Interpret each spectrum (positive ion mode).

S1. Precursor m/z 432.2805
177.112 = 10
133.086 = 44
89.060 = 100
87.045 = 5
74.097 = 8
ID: [M+NH4]+ of C18H38O10, probably Nonaethylene glycol, OCCOCCOCCOCCOCCOCCOCCOCCOCCO. Class: Organooxygen compounds. It comes off at 187 s.
Structure candidates for C18H38O10 [M+NH4]+, most likely first: Nonaethylene glycol, OCCOCCOCCOCCOCCOCCOCCOCCOCCO (87%); none of these (13%)

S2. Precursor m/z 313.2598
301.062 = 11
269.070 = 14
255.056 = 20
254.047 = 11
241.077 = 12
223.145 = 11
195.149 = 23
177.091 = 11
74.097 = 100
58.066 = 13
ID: By mass alone: 74.097 C4H12N+. No formula scored well. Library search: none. It comes off at 181 s.

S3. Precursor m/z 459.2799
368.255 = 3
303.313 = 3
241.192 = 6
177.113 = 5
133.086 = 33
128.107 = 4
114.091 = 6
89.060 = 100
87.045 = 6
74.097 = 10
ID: [M+H]+ of C20H42O11, probably decaethylene glycol, OCCOCCOCCOCCOCCOCCOCCOCCOCCOCCO. Class: Organooxygen compounds. It comes off at 201 s.
Structure candidates for C20H42O11 [M+H]+, most likely first: decaethylene glycol, OCCOCCOCCOCCOCCOCCOCCOCCOCCOCCO (88%); none of these (12%)

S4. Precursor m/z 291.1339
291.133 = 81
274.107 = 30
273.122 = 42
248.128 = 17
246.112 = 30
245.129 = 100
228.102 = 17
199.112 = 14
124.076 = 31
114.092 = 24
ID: Mass differences fit HNCO to 248.128, CH3NO to 246.112, CH2O2 to 245.129. By mass alone: 124.076 C7H10NO+, 114.092 C6H12NO+. No formula scored well. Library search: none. It comes off at 196 s.

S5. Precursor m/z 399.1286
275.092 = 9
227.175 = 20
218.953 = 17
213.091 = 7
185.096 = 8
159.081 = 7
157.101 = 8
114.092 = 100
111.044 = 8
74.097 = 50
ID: Composition C18H23O10+; not identified further. This scan alone may not settle the call. Much of the strong signal is not assigned to this ion. It comes off at 191 s.

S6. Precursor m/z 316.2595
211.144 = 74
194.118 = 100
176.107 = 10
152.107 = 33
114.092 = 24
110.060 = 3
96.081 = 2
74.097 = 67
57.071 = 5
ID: By mass alone: 152.107 C9H14NO+, 114.092 C6H12NO+, 74.097 C4H12N+. Tentative formulas, best first: C16H34N3O3+, score 0.33. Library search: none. It comes off at 177 s.

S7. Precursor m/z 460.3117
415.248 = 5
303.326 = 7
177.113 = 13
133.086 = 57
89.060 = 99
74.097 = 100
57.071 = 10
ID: Tentative composition C20H46NO10+. It comes off at 187 s.

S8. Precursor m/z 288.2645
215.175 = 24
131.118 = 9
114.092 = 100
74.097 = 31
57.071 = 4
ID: By mass alone: 131.118 C6H15N2O+, 114.092 C6H12NO+, 74.097 C4H12N+. Tentative formulas, best first: C15H34N3O2+, score 0.78. If right, neutral C15H33N3O2, [M+H]+. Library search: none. It comes off at 199 s.

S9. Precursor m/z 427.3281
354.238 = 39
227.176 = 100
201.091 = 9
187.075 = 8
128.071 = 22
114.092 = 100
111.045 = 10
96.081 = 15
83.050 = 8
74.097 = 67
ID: Tentative composition C22H43N4O4+. It comes off at 194 s.

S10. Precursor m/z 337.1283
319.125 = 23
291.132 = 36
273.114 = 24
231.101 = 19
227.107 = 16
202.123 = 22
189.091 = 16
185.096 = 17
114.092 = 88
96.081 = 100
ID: Mass differences fit CH2O2 + H2O to 273.114. C17H21O7+; most likely C17H20O7 as [M+H]+. No structure assigned. It comes off at 193 s.

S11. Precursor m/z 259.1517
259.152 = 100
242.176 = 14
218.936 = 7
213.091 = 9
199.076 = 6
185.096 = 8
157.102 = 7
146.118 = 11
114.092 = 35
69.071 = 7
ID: Composition C11H24NaO5+; not identified further. Another ion of the same compound would help confirm this. It comes off at 190 s.

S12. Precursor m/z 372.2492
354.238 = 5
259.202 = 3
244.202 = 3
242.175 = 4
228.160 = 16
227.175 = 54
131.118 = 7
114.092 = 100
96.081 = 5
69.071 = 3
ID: C18H34N3O5+; most likely C18H33N3O5 as [M+H]+. No structure assigned. It comes off at 186 s.
Structure candidates for C18H33N3O5 [M+H]+, most likely first: NC(=O)CCCCCNC(=O)CCCCCNC(=O)CCCCC(=O)O (in silico) (12%); CC(=O)CCC(NC(=O)CCCCCNC(=O)CCCCCN)C(=O)O (in silico) (3%); none of these (85%)

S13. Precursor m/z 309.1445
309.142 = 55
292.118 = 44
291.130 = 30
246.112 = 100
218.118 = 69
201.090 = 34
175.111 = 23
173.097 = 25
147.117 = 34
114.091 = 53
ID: Mass differences fit NH3 to 292.118. By mass alone: 114.091 C6H12NO+. No formula scored well. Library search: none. It comes off at 188 s.

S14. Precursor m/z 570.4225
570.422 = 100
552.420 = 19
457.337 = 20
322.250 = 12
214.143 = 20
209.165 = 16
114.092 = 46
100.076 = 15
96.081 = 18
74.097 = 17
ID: C29H56N5O6+; most likely C29H55N5O6 as [M+H]+. No structure assigned. It comes off at 186 s.

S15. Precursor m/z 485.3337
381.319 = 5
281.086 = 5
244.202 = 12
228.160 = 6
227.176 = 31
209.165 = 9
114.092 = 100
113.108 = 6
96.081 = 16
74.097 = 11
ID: C24H45N4O6+; most likely C24H44N4O6 as [M+H]+. No structure assigned. Class: Carboxylic acids and derivatives. This scan alone may not settle the call. It comes off at 180 s.

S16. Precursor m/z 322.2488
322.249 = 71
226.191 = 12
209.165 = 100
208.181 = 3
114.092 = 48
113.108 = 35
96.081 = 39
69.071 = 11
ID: Tentative composition C18H32N3O2+. It comes off at 184 s.

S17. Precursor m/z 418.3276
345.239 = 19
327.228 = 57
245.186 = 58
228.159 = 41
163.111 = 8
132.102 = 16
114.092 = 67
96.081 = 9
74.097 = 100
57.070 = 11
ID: Tentative composition C21H44N3O5+. It comes off at 202 s.

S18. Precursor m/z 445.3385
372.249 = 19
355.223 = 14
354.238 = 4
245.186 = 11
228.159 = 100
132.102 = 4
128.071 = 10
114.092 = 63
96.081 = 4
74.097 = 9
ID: By mass alone: 128.071 C6H10NO2+, 114.092 C6H12NO+, 74.097 C4H12N+. Tentative formulas, best first: C22H45N4O5+, score 0.13. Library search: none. It comes off at 194 s.

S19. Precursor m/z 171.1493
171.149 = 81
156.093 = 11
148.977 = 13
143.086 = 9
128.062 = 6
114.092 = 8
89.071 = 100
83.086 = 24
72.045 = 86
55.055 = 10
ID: [M+H]+ of C9H18N2O; best candidate, uncertain: 3-Cyclohexyl-1,1-dimethylurea, CN(C)C(=O)NC1CCCCC1. It comes off at 193 s.
Structure candidates for C9H18N2O [M+H]+, most likely first: 3-Cyclohexyl-1,1-dimethylurea, CN(C)C(=O)NC1CCCCC1 (54%); none of these (46%)

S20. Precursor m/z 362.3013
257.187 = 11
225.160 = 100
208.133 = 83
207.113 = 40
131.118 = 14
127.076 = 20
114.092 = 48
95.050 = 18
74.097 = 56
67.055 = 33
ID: By mass alone: 131.118 C6H15N2O+, 127.076 C7H11O2+, 114.092 C6H12NO+, 95.050 C6H7O+, 74.097 C4H12N+. No formula scored well. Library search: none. It comes off at 200 s.

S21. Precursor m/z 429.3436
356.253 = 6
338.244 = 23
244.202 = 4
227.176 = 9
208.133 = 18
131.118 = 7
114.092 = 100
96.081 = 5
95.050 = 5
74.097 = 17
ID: Tentative composition C22H45N4O4+. Another ion of the same compound would help confirm this. It comes off at 179 s.

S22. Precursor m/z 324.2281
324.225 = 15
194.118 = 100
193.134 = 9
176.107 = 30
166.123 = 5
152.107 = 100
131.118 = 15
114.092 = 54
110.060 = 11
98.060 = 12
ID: C17H30N3O3+; most likely C17H29N3O3 as [M+H]+. No structure assigned. It comes off at 184 s.

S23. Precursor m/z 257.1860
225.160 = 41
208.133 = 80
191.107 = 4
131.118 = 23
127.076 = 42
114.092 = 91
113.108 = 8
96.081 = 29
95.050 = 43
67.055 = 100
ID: Mass differences fit CH4O to 225.160. C13H25N2O3+; most likely C13H24N2O3 as [M+H]+. No structure assigned. It comes off at 199 s.

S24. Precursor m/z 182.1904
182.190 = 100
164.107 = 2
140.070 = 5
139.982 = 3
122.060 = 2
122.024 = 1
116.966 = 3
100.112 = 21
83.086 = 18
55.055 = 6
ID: Composition C12H24N+; not identified further. Class: Organonitrogen compounds. This scan alone may not settle the call. It comes off at 191 s.

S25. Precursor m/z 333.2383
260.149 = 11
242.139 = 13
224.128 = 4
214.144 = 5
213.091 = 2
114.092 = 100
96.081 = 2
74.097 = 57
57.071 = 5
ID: C16H33N2O5+; most likely C16H29NO5 as [M+NH4]+. No structure assigned. Class: Fatty Acyls. It comes off at 181 s.

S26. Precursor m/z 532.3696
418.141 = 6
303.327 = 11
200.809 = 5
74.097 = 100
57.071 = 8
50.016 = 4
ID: By mass alone: 74.097 C4H12N+, 57.071 C4H9+. No formula scored well. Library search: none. It comes off at 202 s.

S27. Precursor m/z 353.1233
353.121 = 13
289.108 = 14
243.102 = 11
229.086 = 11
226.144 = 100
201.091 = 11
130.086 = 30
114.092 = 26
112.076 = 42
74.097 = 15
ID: Mass differences fit CH2O2 + H2O to 289.108. Composition C17H21O8+; not identified further. Much of the strong signal is not assigned to this ion. It comes off at 197 s.

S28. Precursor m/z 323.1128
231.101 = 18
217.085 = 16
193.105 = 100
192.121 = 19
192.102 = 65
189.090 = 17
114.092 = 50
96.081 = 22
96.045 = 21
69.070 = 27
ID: Tentative composition C16H19O7+. Another ion of the same compound would help confirm this. It comes off at 193 s.

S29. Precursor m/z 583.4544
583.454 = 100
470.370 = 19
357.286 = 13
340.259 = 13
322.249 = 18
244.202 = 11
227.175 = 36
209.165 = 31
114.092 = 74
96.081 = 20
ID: C30H59N6O5+; most likely C30H58N6O5 as [M+H]+. No structure assigned. It comes off at 178 s.

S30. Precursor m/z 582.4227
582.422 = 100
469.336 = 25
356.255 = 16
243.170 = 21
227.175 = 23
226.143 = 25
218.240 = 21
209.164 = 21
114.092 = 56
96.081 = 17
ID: Tentative composition C30H56N5O6+. It comes off at 185 s.

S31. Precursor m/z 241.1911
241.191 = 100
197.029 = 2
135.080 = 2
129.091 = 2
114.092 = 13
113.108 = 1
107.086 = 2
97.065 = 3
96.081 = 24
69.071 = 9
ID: Tentative composition C13H25N2O2+. It comes off at 187 s.

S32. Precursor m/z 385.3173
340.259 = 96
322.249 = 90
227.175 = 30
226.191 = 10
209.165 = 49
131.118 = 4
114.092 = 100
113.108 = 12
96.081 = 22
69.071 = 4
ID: Mass differences fit C2H7N to 340.259. By mass alone: 114.092 C6H12NO+, 113.108 C6H13N2+, 96.081 C6H10N+. No formula scored well. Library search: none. It comes off at 184 s.

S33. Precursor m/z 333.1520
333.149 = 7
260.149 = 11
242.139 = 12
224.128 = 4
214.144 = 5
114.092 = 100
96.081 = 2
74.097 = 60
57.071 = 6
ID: Composition C13H26NaO8+; not identified further. Another ion of the same compound would help confirm this. Much of the strong signal is not assigned to this ion. It comes off at 180 s.

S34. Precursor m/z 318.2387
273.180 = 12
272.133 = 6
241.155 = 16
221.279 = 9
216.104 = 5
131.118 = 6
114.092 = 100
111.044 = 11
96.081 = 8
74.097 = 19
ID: C15H32N3O4+; most likely C15H28N2O4 as [M+NH4]+. No structure assigned. It comes off at 191 s.

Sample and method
Source given for the study: environmental samples
Instrument: Q Exactive HF
Preparation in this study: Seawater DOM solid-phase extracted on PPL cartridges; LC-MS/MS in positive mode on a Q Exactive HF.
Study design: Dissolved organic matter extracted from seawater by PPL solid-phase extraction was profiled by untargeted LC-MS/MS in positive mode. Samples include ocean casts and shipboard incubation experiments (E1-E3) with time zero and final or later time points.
Setting: incubation experiment E3
Method: LC-MS/MS positive mode, Q Exactive HF
Material: seawater dissolved organic matter
Extract: PPL solid-phase extraction
Study: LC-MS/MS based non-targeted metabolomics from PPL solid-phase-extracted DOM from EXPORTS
